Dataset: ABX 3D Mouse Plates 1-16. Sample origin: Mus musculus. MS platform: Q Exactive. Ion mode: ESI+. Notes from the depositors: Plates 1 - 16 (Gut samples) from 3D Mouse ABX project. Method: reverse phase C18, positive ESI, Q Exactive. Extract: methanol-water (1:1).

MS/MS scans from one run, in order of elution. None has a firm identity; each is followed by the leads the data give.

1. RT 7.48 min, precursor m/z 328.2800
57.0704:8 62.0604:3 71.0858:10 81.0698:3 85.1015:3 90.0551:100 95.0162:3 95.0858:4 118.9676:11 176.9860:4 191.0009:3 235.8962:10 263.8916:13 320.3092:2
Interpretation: Fragments with one fitting formula: 90.0551 C3H8NO2+, 71.0858 C5H11+, 57.0704 C4H9+.

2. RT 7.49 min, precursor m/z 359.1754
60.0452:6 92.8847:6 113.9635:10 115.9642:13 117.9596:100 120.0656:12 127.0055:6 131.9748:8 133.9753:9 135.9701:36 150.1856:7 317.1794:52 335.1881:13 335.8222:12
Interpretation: Fragments with one fitting formula: 120.0656 C4H10NO3+, 60.0452 C2H6NO+.

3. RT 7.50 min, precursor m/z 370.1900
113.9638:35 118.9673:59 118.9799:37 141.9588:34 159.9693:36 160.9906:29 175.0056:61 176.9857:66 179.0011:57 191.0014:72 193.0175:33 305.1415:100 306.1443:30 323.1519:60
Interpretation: Candidate ion formulas, none certain: C15H32NO7S+ 0.46.

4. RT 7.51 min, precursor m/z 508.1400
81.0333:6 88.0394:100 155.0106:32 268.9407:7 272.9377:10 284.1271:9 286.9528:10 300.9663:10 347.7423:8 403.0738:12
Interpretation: Fragments with one fitting formula: 88.0394 C3H6NO2+. Candidate ion formulas, none certain: C14H32NNaO15P+ 0.12.

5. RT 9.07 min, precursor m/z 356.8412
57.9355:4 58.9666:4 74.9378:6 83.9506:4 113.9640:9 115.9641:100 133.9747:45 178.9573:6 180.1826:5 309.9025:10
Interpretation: Likely inorganic or metal-containing ion. (p = 0.80)

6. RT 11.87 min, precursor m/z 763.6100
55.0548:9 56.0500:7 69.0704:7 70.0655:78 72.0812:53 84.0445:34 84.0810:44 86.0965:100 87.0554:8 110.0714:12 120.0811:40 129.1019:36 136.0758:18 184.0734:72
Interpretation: Fragments with one fitting formula: 136.0758 C8H10NO+, 120.0811 C8H10N+, 110.0714 C5H8N3+, 87.0554 C3H7N2O+, 86.0965 C5H12N+, 84.0810 C5H10N+, 84.0445 C4H6NO+, 72.0812 C4H10N+, 70.0655 C4H8N+, 69.0704 C5H9+, 56.0500 C3H6N+, 55.0548 C4H7+. Often a marker: 136.0758 (tyrosine immonium), 120.0811 (phenylalanine immonium), 84.0810 (lysine or pipecolate immonium); isomers are possible.

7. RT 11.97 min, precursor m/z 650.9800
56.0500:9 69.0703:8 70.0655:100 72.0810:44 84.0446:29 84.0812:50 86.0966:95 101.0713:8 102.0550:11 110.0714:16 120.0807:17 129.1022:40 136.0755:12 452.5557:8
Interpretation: Fragments with one fitting formula: 129.1022 C6H13N2O+, 120.0807 C8H10N+, 110.0714 C5H8N3+, 102.0550 C4H8NO2+, 101.0713 C4H9N2O+, 86.0966 C5H12N+, 84.0812 C5H10N+, 84.0446 C4H6NO+, 72.0810 C4H10N+, 70.0655 C4H8N+, 69.0703 C5H9+, 56.0500 C3H6N+. Often a marker: 120.0807 (phenylalanine immonium), 110.0714 (histidine immonium), 86.0966 (leucine or isoleucine immonium); isomers are possible.

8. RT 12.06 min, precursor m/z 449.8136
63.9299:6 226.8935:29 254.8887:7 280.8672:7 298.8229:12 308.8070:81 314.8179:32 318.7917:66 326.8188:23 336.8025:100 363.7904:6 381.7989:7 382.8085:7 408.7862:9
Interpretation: Likely inorganic or metal-containing ion. (p = 0.80)
